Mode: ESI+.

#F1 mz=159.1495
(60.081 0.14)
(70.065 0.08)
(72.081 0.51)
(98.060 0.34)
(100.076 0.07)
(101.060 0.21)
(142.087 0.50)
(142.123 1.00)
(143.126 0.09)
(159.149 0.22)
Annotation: Likely formula C8H18N2O ([M+H]+, ion C8H19N2O+). Estimated probability 0.80. Elutes at 0.4 min.
Peak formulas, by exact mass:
- m/z 60.081 C3H10N+ (loss of C5H9NO)
- m/z 70.065 C4H8N+ (loss of C4H11NO)
- m/z 72.081 C4H10N+ (loss of C4H9NO)
- m/z 100.076 C5H10NO+ (loss of C3H9N)
- m/z 142.123 C8H16NO+ (loss of NH3)
- m/z 159.149 C8H19N2O+ precursor
Chance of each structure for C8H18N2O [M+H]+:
- C3:0 Cadaverine, CCC(=O)NCCCCCN: 22%
- something else: 78%

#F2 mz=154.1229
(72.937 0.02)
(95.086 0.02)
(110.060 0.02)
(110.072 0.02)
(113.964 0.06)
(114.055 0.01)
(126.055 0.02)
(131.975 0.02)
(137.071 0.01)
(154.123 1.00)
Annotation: Ion formula probably C9H16NO+. Elutes at 0.6 min.

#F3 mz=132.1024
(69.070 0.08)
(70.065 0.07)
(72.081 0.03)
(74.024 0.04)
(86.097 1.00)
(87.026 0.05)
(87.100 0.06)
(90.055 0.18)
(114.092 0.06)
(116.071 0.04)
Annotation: [M+H]+ of C6H13NO2; a weak lead is Leucine, CC(C)CC(N)C(=O)O or something close to it. Class: Carboxylic acids and derivatives. Estimated probability 0.68. Elutes at 0.3 min.
Peak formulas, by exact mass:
- m/z 69.070 C5H9+ (loss of CH5NO2)
- m/z 70.065 C4H8N+ (loss of C2H6O2)
- m/z 86.097 C5H12N+ (loss of CH2O2)
- m/z 90.055 C3H8NO2+ (loss of C3H6)
- m/z 114.092 C6H12NO+ (loss of H2O)
- m/z 116.071 C5H10NO2+ (loss of CH4)
Chance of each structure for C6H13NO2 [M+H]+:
- Leucine, CC(C)CC(N)C(=O)O: 68%
- Isoleucine, CCC(C)C(N)C(=O)O: 3%
- something else: 29%

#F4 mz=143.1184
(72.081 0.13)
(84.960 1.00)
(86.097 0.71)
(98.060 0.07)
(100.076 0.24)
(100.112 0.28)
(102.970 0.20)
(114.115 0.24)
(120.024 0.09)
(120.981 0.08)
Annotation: Ion formula probably C7H15N2O+. This scan alone may not settle the call. Estimated probability 0.81. Elutes at 0.6 min.
Peak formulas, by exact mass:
- m/z 72.081 C4H10N+ (loss of C3H5NO)
- m/z 86.097 C5H12N+ (loss of C2H3NO)
- m/z 98.060 C5H8NO+ (loss of C2H7N)
- m/z 100.076 C5H10NO+ (loss of C2H5N)
- m/z 100.112 C6H14N+ (loss of HNCO)

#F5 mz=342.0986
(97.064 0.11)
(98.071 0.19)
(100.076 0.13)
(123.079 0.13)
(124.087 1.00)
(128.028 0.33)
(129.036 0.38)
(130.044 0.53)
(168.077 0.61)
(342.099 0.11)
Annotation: Fragments with one fitting formula: 168.077 C7H10N3O2+, 124.087 C6H10N3+, 100.076 C5H10NO+, 98.071 C4H8N3+. Elutes at 0.5 min.

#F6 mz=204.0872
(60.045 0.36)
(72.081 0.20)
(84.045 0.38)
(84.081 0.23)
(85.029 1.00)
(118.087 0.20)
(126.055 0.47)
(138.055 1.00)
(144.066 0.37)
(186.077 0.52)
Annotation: Tentatively N-acetylglucosamine, CC(=O)NC1C(O)OC(CO)C(O)C1O (C8H15NO6, [M+H-H2O]+). Class: Organooxygen compounds. Estimated probability 0.54. Elutes at 0.3 min.
Peak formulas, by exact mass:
- m/z 60.045 C2H6NO+ (loss of C6H8O4)
- m/z 72.081 C4H10N+ (loss of C4H4O5)
- m/z 84.045 C4H6NO+ (loss of C4H8O4)
- m/z 84.081 C5H10N+ (loss of C3H4O5)
- m/z 85.029 C4H5O2+ (loss of C4H9NO3)
- m/z 118.087 C5H12NO2+ (loss of C3H2O3)
- m/z 126.055 C6H8NO2+ (loss of C2H6O3)
- m/z 138.055 C7H8NO2+ (loss of CH6O3)
- m/z 144.066 C6H10NO3+ (loss of C2H4O2)
- m/z 186.077 C8H12NO4+ (loss of H2O)
Chance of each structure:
- N-acetylglucosamine, CC(=O)NC1C(O)OC(CO)C(O)C1O as [M+H-H2O]+: 54%
- N-Acetyl-glucopyranosylamine, CC(=O)NC1OC(CO)C(O)C(O)C1O as [M+H-H2O]+: 9%
- CC1=NC2C(O1)OC(CO)C(O)C2O as [M+H]+: 3%
- something else: 34%

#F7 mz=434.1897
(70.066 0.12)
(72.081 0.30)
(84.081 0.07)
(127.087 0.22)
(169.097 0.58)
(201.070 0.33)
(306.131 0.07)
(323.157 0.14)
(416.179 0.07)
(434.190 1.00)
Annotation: Likely formula C17H31N5O4S2 ([M+H]+, ion C17H32N5O4S2+). Class: Carboxylic acids and derivatives. Estimated probability 0.87. Elutes at 0.4 min.
Peak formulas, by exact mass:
- m/z 70.066 C4H8N+
- m/z 72.081 C4H10N+
- m/z 84.081 C5H10N+
- m/z 127.087 C6H11N2O+
- m/z 169.097 C8H13N2O2+
- m/z 306.131 C12H24N3O2S2+ (loss of C5H8N2O2)
- m/z 323.157 C12H27N4O2S2+ (loss of C5H5NO2)
- m/z 416.179 C17H30N5O3S2+ (loss of H2O)
- m/z 434.190 C17H32N5O4S2+ precursor

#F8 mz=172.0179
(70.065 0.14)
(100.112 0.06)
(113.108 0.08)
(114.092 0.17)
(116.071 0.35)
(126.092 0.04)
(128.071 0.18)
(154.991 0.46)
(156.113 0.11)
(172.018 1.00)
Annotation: Mass differences fit NH3 to 154.991. Elutes at 0.3 min.

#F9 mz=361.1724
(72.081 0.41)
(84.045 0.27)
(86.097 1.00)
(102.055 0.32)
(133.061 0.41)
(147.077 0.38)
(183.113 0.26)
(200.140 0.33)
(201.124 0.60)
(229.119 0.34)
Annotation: Likely formula C14H24N4O7 ([M+H]+, ion C14H25N4O7+). Estimated probability 0.97. Elutes at 0.4 min.
Peak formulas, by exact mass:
- m/z 72.081 C4H10N+
- m/z 84.045 C4H6NO+
- m/z 86.097 C5H12N+
- m/z 102.055 C4H8NO2+
- m/z 133.061 C4H9N2O3+
- m/z 147.077 C5H11N2O3+
- m/z 183.113 C9H15N2O2+ (loss of C5H10N2O5)
- m/z 200.140 C9H18N3O2+ (loss of C5H7NO5)
- m/z 201.124 C9H17N2O3+ (loss of C5H8N2O4)
- m/z 229.119 C10H17N2O4+ (loss of C4H8N2O3)
Chance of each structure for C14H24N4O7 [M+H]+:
- Glu-Val-Asn, CC(C)C(NC(=O)C(N)CCC(=O)O)C(=O)NC(CC(N)=O)C(=O)O: 9%
- Glu-Asn-Val, CC(C)C(NC(=O)C(CC(N)=O)NC(=O)C(N)CCC(=O)O)C(=O)O: 3%
- something else: 88%

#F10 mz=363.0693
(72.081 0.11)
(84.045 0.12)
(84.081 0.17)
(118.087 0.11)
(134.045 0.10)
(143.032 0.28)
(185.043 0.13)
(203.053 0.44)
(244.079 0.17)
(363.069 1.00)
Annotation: Fragments with one fitting formula: 118.087 C5H12NO2+, 84.081 C5H10N+, 84.045 C4H6NO+, 72.081 C4H10N+. Possible markers: 84.081 (lysine or pipecolate immonium), 84.045 (glutamate or glutamine fragment). Elutes at 0.3 min.

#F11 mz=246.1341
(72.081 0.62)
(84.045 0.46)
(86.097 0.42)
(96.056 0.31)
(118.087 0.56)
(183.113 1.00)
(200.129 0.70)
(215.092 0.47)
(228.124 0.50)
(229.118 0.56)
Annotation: Composition C11H20NO5+; not identified further. Class: Carboxylic acids and derivatives. Estimated probability 0.95. Elutes at 0.4 min.
Peak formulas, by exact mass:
- m/z 72.081 C4H10N+ (loss of C7H10O5)
- m/z 84.045 C4H6NO+ (loss of C7H14O4)
- m/z 86.097 C5H12N+ (loss of C6H8O5)
- m/z 118.087 C5H12NO2+ (loss of C6H8O3)
- m/z 200.129 C10H18NO3+ (loss of CH2O2)
- m/z 215.092 C10H15O5+ (loss of CH5N)
- m/z 228.124 C11H18NO4+ (loss of H2O)

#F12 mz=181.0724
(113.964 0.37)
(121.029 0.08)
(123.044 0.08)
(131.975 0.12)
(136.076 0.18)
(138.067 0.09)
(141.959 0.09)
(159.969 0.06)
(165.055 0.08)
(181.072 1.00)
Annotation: Composition C7H9N4O2+; not identified further. Elutes at 0.7 min.

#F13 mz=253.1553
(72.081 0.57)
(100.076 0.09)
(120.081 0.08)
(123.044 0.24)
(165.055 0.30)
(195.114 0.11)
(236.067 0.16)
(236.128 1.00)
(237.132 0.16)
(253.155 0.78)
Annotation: [M+H]+ of C13H20N2O3, probably N-(4-aminobutyl)-3-(3,4-dihydroxyphenyl)propanimidic acid, NCCCCNC(=O)CCc1ccc(O)c(O)c1. Class: Phenols. Estimated probability 0.72. Elutes at 0.5 min.
Peak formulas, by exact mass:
- m/z 72.081 C4H10N+ from *CCCCN
- m/z 100.076 C5H10NO+ (loss of C8H11NO2)
- m/z 120.081 C8H10N+ (loss of C5H11NO3)
- m/z 123.044 C7H7O2+ from *Cc1ccc(O)c(O)c1
- m/z 165.055 C9H9O3+ from *C(=O)CCc1ccc(O)c(O)c1
- m/z 195.114 C10H15N2O2+ (loss of C3H6O)
- m/z 236.128 C13H18NO3+ (loss of NH3)
- m/z 253.155 C13H21N2O3+ precursor
Chance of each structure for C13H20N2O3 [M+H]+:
- N-(4-aminobutyl)-3-(3,4-dihydroxyphenyl)propanimidic acid, NCCCCNC(=O)CCc1ccc(O)c(O)c1: 72%
- something else: 28%

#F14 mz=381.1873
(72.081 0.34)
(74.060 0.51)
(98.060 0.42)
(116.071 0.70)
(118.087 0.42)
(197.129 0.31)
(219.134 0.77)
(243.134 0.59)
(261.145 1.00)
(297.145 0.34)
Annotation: Likely formula C15H28N2O9 ([M+H]+, ion C15H29N2O9+). Estimated probability 0.84. Elutes at 0.6 min.
Peak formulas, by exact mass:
- m/z 72.081 C4H10N+
- m/z 74.060 C3H8NO+
- m/z 98.060 C5H8NO+
- m/z 116.071 C5H10NO2+
- m/z 118.087 C5H12NO2+
- m/z 197.129 C10H17N2O2+ (loss of C5H12O7)
- m/z 219.134 C9H19N2O4+ (loss of C6H10O5)
- m/z 243.134 C11H19N2O4+ (loss of C4H10O5)
- m/z 261.145 C11H21N2O5+ (loss of C4H8O4)
- m/z 297.145 C14H21N2O5+ (loss of CH8O4)

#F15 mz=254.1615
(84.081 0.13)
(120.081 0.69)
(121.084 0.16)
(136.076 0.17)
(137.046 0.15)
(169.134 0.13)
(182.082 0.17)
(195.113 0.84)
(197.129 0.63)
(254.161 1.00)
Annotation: Ion formula probably C11H20N5O2+. This scan alone may not settle the call. Estimated probability 0.69. Elutes at 0.4 min.
Peak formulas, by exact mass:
- m/z 84.081 C5H10N+ (loss of C6H10N4O2)
- m/z 120.081 C8H10N+ (loss of C3H10N4O2)
- m/z 136.076 C8H10NO+ (loss of C3H10N4O)
- m/z 137.046 C5H5N4O+ (loss of C6H15NO)
- m/z 169.134 C9H17N2O+ (loss of C2H3N3O)
- m/z 195.113 C10H15N2O2+ (loss of CH5N3)
- m/z 197.129 C10H17N2O2+ (loss of CH3N3)
- m/z 254.161 C11H20N5O2+ precursor
Chance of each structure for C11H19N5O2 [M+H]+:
- Verpacamide A, NC(N)=NCCCC1NC(=O)C2CCCN2C1=O: 25%
- something else: 75%

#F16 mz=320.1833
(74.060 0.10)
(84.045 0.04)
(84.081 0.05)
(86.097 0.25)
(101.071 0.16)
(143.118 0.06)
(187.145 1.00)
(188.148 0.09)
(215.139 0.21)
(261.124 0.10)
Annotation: Likely formula C13H25N3O6 ([M+H]+, ion C13H26N3O6+). Class: Polypeptides. Estimated probability 0.99. Elutes at 0.4 min.
Peak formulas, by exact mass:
- m/z 74.060 C3H8NO+
- m/z 84.045 C4H6NO+
- m/z 84.081 C5H10N+
- m/z 86.097 C5H12N+
- m/z 101.071 C4H9N2O+
- m/z 143.118 C7H15N2O+ (loss of C6H11NO5)
- m/z 187.145 C9H19N2O2+ (loss of C4H7NO4)
- m/z 215.139 C10H19N2O3+ (loss of C3H7NO3)
Chance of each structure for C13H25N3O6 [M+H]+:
- Thr-Leu-Ser, CC(C)CC(NC(=O)C(N)C(C)O)C(=O)NC(CO)C(=O)O: 6%
- Thr-Ile-Ser, CCC(C)C(NC(=O)C(N)C(C)O)C(=O)NC(CO)C(=O)O: 4%
- something else: 90%

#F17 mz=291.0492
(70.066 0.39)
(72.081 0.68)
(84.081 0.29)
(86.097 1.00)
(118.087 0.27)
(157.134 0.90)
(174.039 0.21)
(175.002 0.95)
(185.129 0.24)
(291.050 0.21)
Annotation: Ion formula probably C10H12KN4O4+. This scan alone may not settle the call. Estimated probability 0.74. Elutes at 0.4 min.
Peak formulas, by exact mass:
- m/z 70.066 C4H8N+
- m/z 72.081 C4H10N+
- m/z 84.081 C5H10N+
- m/z 174.039 C4H6N4O4+•
- m/z 291.050 C10H12KN4O4+ precursor

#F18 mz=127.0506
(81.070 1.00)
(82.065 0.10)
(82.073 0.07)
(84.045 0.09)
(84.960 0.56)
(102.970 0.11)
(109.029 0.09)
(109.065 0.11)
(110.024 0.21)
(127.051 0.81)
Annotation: Composition C5H7N2O2+; not identified further. This scan alone may not settle the call. Much of the strong signal is not assigned to this ion. Elutes at 0.5 min.

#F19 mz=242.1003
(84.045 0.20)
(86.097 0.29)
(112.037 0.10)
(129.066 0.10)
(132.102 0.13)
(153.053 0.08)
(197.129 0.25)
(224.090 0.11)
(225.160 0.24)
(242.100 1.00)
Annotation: Tentatively pantothenic acid, CC(C)(CO)C(O)C(=O)NCCC(=O)O (C9H17NO5, [M+Na]+). Estimated probability 0.58. Elutes at 0.6 min.
Peak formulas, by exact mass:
- m/z 84.045 C4H6NO+ (loss of C5H11NaO4)
- m/z 86.097 C5H12N+ (loss of C4H5NaO5)
- m/z 112.037 C3H7NNaO2+ (loss of C6H10O3)
- m/z 132.102 C6H14NO2+ (loss of C3H3NaO3)
- m/z 153.053 C6H10NaO3+ (loss of C3H7NO2)
- m/z 224.090 C9H15NNaO4+ (loss of H2O)
- m/z 242.100 C9H17NNaO5+ precursor
Chance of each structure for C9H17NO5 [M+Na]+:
- pantothenic acid, CC(C)(CO)C(O)C(=O)NCCC(=O)O: 58%
- something else: 42%

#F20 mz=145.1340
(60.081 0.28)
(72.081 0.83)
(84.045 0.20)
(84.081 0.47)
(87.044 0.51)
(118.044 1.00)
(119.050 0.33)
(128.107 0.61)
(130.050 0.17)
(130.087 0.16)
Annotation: Ion formula probably C7H17N2O+. Much of the strong signal is not assigned to this ion. Elutes at 0.3 min.

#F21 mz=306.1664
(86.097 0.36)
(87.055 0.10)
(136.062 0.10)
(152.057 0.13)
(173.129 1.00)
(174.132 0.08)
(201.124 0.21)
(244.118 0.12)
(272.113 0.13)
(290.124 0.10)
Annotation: Likely formula C12H23N3O6 ([M+H]+, ion C12H24N3O6+). Class: Polypeptides. Estimated probability 0.94. Elutes at 0.4 min.
Peak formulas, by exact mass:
- m/z 86.097 C5H12N+
- m/z 87.055 C3H7N2O+
- m/z 173.129 C8H17N2O2+ (loss of C4H7NO4)
- m/z 201.124 C9H17N2O3+ (loss of C3H7NO3)
- m/z 244.118 C11H18NO5+ (loss of CH6N2O)
Chance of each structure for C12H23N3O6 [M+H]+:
- Ser-Leu-Ser, CC(C)CC(NC(=O)C(N)CO)C(=O)NC(CO)C(=O)O: 16%
- Ser-Ile-Ser, CCC(C)C(NC(=O)C(N)CO)C(=O)NC(CO)C(=O)O: 4%
- something else: 80%

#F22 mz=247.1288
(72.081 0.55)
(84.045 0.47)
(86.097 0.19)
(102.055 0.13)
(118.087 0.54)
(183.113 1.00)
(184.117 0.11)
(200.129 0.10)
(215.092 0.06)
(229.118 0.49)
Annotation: [M+H]+ of C10H18N2O5; a weak lead is H-glu-val-oh, CC(C)C(NC(=O)C(N)CCC(=O)O)C(=O)O or something close to it. Class: Carboxylic acids and derivatives. Estimated probability 0.64. Elutes at 0.4 min.
Peak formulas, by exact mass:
- m/z 72.081 C4H10N+ (loss of C6H9NO5)
- m/z 84.045 C4H6NO+ (loss of C6H13NO4)
- m/z 86.097 C5H12N+ (loss of C5H7NO5)
- m/z 102.055 C4H8NO2+ (loss of C6H11NO3)
- m/z 118.087 C5H12NO2+ (loss of C5H7NO3)
- m/z 183.113 C9H15N2O2+ (loss of CH2O2 + H2O)
- m/z 229.118 C10H17N2O4+ (loss of H2O)
Chance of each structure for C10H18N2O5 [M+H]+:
- H-glu-val-oh, CC(C)C(NC(=O)C(N)CCC(=O)O)C(=O)O: 64%
- gamma-glutamylvaline, CC(C)C(NC(=O)CCC(N)C(=O)O)C(=O)O: 4%
- something else: 32%

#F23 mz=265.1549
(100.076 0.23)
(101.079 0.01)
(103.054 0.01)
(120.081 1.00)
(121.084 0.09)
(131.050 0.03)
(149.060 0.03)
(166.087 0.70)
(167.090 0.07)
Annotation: [M+H]+ of C14H20N2O3; a weak lead is 2-(5-aminopentanoylamino)-3-phenylpropanoic acid, NCCCCC(=O)NC(Cc1ccccc1)C(=O)O or something close to it. Class: Carboxylic acids and derivatives. Estimated probability 0.52. Elutes at 0.5 min.
Peak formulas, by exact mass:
- m/z 100.076 C5H10NO+ (loss of C9H11NO2)
- m/z 120.081 C8H10N+ (loss of C6H11NO3)
- m/z 166.087 C9H12NO2+ (loss of C5H9NO)
Chance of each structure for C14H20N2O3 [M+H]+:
- 2-(5-aminopentanoylamino)-3-phenylpropanoic acid, NCCCCC(=O)NC(Cc1ccccc1)C(=O)O: 24%
- 2-(4-aminopentanoylamino)-3-phenylpropanoic acid, CC(N)CCC(=O)NC(Cc1ccccc1)C(=O)O: 11%
- 2-[(4-amino-2-methylbutanoyl)amino]-3-phenylpropanoic acid, CC(CCN)C(=O)NC(Cc1ccccc1)C(=O)O: 4%
- something else: 61%

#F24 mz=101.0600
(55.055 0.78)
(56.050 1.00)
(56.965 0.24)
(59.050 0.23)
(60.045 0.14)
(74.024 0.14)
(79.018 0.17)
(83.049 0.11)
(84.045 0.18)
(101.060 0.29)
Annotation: Likely formula C5H8O2 ([M+H]+, ion C5H9O2+). Elutes at 0.3 min.

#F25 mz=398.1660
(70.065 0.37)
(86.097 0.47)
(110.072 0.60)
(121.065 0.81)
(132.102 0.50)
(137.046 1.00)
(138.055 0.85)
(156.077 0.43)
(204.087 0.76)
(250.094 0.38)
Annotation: Likely formula C15H27NO11 ([M+H]+, ion C15H28NO11+). Estimated probability 0.82. Elutes at 0.3 min.
Peak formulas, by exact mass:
- m/z 70.065 C4H8N+
- m/z 86.097 C5H12N+
- m/z 121.065 C8H9O+
- m/z 132.102 C6H14NO2+
- m/z 138.055 C7H8NO2+
- m/z 204.087 C8H14NO5+ (loss of C7H14O6)

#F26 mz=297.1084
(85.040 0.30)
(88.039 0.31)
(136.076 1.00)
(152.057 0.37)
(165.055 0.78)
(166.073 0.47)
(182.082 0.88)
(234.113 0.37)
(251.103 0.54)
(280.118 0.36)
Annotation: [M+H]+ of C13H16N2O6; probably Aspartyltyrosine, NC(CC(=O)O)C(=O)NC(Cc1ccc(O)cc1)C(=O)O or a near isomer. Class: Carboxylic acids and derivatives. Estimated probability 0.74. Elutes at 0.5 min.
Peak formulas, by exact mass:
- m/z 85.040 C3H5N2O+
- m/z 88.039 C3H6NO2+
- m/z 136.076 C8H10NO+ (loss of C5H7NO5)
- m/z 165.055 C9H9O3+ (loss of C4H8N2O3)
- m/z 182.082 C9H12NO3+ (loss of C4H5NO3)
- m/z 251.103 C12H15N2O4+ (loss of CH2O2)
Chance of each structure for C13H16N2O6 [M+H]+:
- Aspartyltyrosine, NC(CC(=O)O)C(=O)NC(Cc1ccc(O)cc1)C(=O)O: 74%
- NC(CC(=O)NC(Cc1ccc(O)cc1)C(=O)O)C(=O)O: 3%
- something else: 23%

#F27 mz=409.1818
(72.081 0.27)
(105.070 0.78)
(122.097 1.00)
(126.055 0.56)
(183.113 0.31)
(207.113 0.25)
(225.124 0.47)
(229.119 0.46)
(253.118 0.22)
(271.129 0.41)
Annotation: Likely formula C16H28N2O10 ([M+H]+, ion C16H29N2O10+). Estimated probability 0.77. Elutes at 0.7 min.
Peak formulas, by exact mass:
- m/z 72.081 C4H10N+
- m/z 105.070 C8H9+
- m/z 122.097 C8H12N+
- m/z 126.055 C6H8NO2+
- m/z 183.113 C9H15N2O2+
- m/z 207.113 C11H15N2O2+
- m/z 225.124 C11H17N2O3+ (loss of C5H12O7)
- m/z 229.119 C10H17N2O4+ (loss of C6H12O6)
- m/z 271.129 C12H19N2O5+ (loss of C4H10O5)

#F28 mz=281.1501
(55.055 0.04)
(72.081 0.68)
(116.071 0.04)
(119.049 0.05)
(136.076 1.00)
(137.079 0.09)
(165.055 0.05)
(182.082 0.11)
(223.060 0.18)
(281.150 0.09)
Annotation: [M+H]+ of C14H20N2O4; a weak lead is Val-Tyr, CC(C)C(N)C(=O)NC(Cc1ccc(O)cc1)C(=O)O or something close to it. Class: Carboxylic acids and derivatives. Estimated probability 0.69. Elutes at 0.6 min.
Peak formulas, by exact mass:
- m/z 72.081 C4H10N+
- m/z 119.049 C8H7O+ (loss of C6H14N2O3)
- m/z 136.076 C8H10NO+ (loss of C6H11NO3)
- m/z 165.055 C9H9O3+ (loss of C5H12N2O)
- m/z 182.082 C9H12NO3+ (loss of C5H9NO)
- m/z 281.150 C14H21N2O4+ precursor
Chance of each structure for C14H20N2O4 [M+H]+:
- Val-Tyr, CC(C)C(N)C(=O)NC(Cc1ccc(O)cc1)C(=O)O: 22%
- Tyrosyl-Valine, CC(C)C(NC(=O)C(N)Cc1ccc(O)cc1)C(=O)O: 5%
- something else: 73%

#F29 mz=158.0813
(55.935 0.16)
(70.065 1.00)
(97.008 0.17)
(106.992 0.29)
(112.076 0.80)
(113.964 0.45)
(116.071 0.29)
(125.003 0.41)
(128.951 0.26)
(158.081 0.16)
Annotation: [M+H]+ of C7H11NO3, probably N-acetylproline, CC(=O)N1CCCC1C(=O)O. Estimated probability 0.72. Elutes at 0.6 min.
Peak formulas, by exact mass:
- m/z 70.065 C4H8N+ pyrrolinium (proline/pyrrolidine immonium)
- m/z 112.076 C6H10NO+ (loss of CH2O2)
- m/z 116.071 C5H10NO2+ (loss of C2H2O)
- m/z 158.081 C7H12NO3+ precursor
Chance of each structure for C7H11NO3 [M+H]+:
- N-acetylproline, CC(=O)N1CCCC1C(=O)O: 72%
- something else: 28%

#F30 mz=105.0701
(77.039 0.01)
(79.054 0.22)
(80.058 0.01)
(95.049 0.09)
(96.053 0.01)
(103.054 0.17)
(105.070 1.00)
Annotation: Composition C8H9+; not identified further. Possibly formed in the source. Elutes at 0.7 min.

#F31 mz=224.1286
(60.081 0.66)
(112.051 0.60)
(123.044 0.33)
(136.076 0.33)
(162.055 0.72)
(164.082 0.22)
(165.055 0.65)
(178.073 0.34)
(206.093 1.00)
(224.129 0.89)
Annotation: Ion formula probably C12H18NO3+. This scan alone may not settle the call. Estimated probability 0.78. Elutes at 0.4 min.
Peak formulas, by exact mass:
- m/z 60.081 C3H10N+ (loss of C9H8O3)
- m/z 123.044 C7H7O2+ (loss of C5H11NO)
- m/z 136.076 C8H10NO+ (loss of C4H8O2)
- m/z 162.055 C9H8NO2+ (loss of C3H10O)
- m/z 165.055 C9H9O3+ (loss of C3H9N)
- m/z 224.129 C12H18NO3+ precursor

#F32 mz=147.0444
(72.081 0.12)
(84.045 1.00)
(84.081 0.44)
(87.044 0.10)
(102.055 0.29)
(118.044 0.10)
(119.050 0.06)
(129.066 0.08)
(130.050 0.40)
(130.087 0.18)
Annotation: Fragments with one fitting formula: 84.081 C5H10N+, 84.045 C4H6NO+, 72.081 C4H10N+. Possible markers: 84.081 (lysine or pipecolate immonium), 84.045 (glutamate or glutamine fragment). Elutes at 0.3 min.

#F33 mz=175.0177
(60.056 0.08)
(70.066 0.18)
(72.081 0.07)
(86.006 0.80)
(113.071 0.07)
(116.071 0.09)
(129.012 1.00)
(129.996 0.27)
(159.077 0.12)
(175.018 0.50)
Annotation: Ion formula probably C5H7N2O3S+. Estimated probability 0.70. Elutes at 0.4 min.
Peak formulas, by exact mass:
- m/z 86.006 C3H4NS+ (loss of C2H3NO3)
- m/z 129.012 C4H5N2OS+ (loss of CH2O2)
- m/z 129.996 C4H4NO2S+ (loss of CH3NO)
- m/z 175.018 C5H7N2O3S+ precursor

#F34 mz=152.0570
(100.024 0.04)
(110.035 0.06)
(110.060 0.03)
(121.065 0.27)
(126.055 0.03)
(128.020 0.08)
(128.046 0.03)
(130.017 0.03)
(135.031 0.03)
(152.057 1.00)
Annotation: Composition C5H6N5O+; not identified further. Elutes at 0.4 min.

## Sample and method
Sample origin: Homo sapiens
Acquired on: Q Exactive
Preparation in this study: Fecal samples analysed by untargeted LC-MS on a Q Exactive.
Material: feces
Clinical group: inflammatory bowel disease
Project: IBD Stool Samples Metabolomics
